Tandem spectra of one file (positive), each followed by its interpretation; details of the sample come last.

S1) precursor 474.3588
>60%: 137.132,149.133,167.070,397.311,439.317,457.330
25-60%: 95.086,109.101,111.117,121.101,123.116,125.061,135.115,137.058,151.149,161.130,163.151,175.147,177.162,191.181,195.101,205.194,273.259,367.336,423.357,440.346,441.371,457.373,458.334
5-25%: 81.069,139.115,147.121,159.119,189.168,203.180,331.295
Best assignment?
Tentative composition C29H48NO4+. Confidence 0.88. Retention time: 732 s.
Fragment ions: 81.069: C6H9+; 95.086: C7H11+; 109.101: C8H13+; 111.117: C8H15+; 151.149: C11H19+; 167.070: C9H11O3+; 175.147: C13H19+; 195.101: C11H15O3+; 203.180: C15H23+; 205.194: C15H25+; 273.259: C20H33+; 367.336: C27H43+; 397.311: C27H41O2+ (loss of C2H7NO2); 457.330: C29H45O4+ (loss of NH3)

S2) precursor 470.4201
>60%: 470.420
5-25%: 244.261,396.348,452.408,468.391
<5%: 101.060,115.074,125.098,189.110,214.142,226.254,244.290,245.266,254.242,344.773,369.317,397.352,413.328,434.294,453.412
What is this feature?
The ion is C28H56NO4+. Retention time: 735 s.

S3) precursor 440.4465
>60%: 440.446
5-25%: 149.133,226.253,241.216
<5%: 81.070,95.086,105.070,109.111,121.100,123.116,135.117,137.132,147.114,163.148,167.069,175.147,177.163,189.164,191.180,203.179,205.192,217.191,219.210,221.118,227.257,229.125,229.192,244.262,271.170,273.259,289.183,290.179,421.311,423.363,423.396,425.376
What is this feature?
Tentative composition C28H58NO2+. Confidence 0.81. Retention time: 747 s.
Fragment ions: 81.070: C6H9+; 95.086: C7H11+; 105.070: C8H9+; 175.147: C13H19+; 177.163: C13H21+; 189.164: C14H21+; 203.179: C15H23+; 219.210: C16H27+; 226.253: C15H32N+; 241.216: C15H29O2+; 440.446: C28H58NO2+ precursor

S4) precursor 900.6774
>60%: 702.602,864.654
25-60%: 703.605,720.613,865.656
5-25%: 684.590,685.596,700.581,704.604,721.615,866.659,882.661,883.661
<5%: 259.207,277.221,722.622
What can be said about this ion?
Tentatively the lipid HexCer 44:3;O6 (C50H93NO12, [M+H]+). Confidence 0.74. Retention time: 755 s.
Fragment ions: 685.596: C41H81O7+; 702.602: C44H80NO5+; 720.613: C44H82NO6+; 864.654: C50H90NO10+ (loss of 2 H2O); 882.661: C50H92NO11+ (loss of H2O)

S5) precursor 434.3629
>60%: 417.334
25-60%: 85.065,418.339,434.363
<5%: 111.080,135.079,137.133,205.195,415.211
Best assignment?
Tentative composition C27H48NO3+. Confidence 0.55. Retention time: 756 s.
Fragment ions: 85.065: C5H9O+; 205.195: C15H25+; 417.334: C27H45O3+ (loss of NH3); 434.363: C27H48NO3+ precursor

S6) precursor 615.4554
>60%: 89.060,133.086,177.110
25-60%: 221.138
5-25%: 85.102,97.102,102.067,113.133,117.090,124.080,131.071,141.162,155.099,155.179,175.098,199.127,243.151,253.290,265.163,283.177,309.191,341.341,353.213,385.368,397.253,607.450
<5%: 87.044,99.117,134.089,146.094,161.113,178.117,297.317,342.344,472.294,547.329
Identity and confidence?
Small ions: 155.179 C11H23+, 131.071 C6H11O3+, 113.133 C8H17+, 89.060 C4H9O2+, 85.102 C6H13+. Retention time: 758 s.

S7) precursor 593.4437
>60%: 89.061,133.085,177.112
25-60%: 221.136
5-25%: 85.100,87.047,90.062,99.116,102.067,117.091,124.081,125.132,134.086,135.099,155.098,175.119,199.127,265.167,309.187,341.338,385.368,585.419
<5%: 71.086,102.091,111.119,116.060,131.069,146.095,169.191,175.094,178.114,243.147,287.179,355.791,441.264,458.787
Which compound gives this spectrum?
Small ions: 125.132 C9H17+, 99.116 C7H15+, 89.061 C4H9O2+, 85.100 C6H13+. Retention time: 764 s.

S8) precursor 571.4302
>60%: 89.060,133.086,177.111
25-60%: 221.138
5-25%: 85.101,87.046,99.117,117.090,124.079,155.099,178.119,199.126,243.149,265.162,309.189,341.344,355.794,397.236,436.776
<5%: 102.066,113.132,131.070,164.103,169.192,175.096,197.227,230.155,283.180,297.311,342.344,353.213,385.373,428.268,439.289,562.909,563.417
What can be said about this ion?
Small ions: 133.086 C6H13O3+, 99.117 C7H15+, 89.060 C4H9O2+, 85.101 C6H13+. Retention time: 766 s.

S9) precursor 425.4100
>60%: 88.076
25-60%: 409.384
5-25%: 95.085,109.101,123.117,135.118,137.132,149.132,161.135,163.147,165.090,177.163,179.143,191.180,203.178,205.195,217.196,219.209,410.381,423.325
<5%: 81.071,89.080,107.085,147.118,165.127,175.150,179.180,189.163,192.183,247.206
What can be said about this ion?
Small ions: 109.101 C8H13+, 95.085 C7H11+, 88.076 C4H10NO+. Retention time: 770 s.

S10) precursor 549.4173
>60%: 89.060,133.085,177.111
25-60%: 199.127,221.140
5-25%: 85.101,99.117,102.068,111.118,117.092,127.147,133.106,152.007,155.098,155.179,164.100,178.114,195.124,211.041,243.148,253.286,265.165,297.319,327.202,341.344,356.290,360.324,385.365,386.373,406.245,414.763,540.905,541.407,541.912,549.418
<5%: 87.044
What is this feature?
Small ions: 155.179 C11H23+, 127.147 C9H19+, 99.117 C7H15+, 89.060 C4H9O2+, 85.101 C6H13+. Retention time: 771 s.

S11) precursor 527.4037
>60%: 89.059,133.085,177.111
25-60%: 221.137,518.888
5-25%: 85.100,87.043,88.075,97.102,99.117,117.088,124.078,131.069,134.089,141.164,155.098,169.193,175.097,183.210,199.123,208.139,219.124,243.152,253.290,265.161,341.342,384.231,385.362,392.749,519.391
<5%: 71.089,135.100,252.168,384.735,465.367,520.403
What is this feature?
Small ions: 141.164 C10H21+, 99.117 C7H15+, 97.102 C7H13+, 89.059 C4H9O2+, 88.075 C4H10NO+, 87.043 C4H7O2+, 85.100 C6H13+. Retention time: 773 s.

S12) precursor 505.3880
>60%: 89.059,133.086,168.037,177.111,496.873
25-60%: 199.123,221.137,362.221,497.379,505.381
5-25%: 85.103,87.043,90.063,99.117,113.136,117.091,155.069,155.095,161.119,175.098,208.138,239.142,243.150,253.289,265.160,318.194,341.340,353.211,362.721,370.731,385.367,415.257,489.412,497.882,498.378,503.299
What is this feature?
Tentative composition C31H53O5+. Some main peaks are unassigned, so the spectrum may be mixed. Retention time: 775 s.

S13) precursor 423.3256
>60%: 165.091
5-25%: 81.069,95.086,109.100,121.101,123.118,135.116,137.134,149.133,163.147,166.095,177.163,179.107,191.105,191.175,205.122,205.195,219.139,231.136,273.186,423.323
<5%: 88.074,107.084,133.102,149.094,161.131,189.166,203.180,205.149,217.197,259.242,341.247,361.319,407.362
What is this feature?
Tentative composition C29H43O2+. Class: Prenol lipids. Confidence 0.90. Retention time: 790 s.
Fragment ions: 81.069: C6H9+; 95.086: C7H11+; 109.100: C8H13+; 133.102: C10H13+; 165.091: C10H13O2+; 177.163: C13H21+; 179.107: C11H15O2+; 191.105: C12H15O2+; 205.122: C13H17O2+; 205.195: C15H25+; 231.136: C15H19O2+; 273.186: C18H25O2+; 341.247: C23H33O2+ (loss of C6H10); 423.323: C29H43O2+ precursor
Structure candidates, most likely first: 0.25 Vatiquinone, CC(C)=CCCC(C)=CCCC(C)=CCCC(C)(O)CCC1=C(C)C(=O)C(C)=C(C)C1=O as [M+H-H2O]+; 0.17 CC(C)=CCCC(C)=CC=CC(C)=CCCC1(C)CCc2c(C)c(O)c(C)c(C)c2O1 as [M+H]+; 0.58 not listed

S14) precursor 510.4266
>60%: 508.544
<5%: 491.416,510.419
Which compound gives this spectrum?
Tentative composition C29H56N3O4+. Another ion of the same compound would help confirm this. Some main peaks are unassigned, so the spectrum may be mixed. Retention time: 810 s.

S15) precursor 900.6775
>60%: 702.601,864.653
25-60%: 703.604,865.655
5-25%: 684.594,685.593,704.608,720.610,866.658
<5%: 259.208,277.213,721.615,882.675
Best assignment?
Tentatively the lipid HexCer 44:3;O6 (C50H93NO12, [M+H]+). Confidence 0.74. Retention time: 812 s.
Fragment ions: 702.601: C44H80NO5+; 864.653: C50H90NO10+ (loss of 2 H2O)

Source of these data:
Source given for the study: eudicotyledons
Instrument: Maxis II q-TOF
Study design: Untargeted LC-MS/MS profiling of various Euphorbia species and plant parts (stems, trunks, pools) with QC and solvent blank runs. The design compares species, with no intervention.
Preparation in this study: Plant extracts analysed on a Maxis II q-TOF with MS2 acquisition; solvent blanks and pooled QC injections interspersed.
Title: Various plant parts
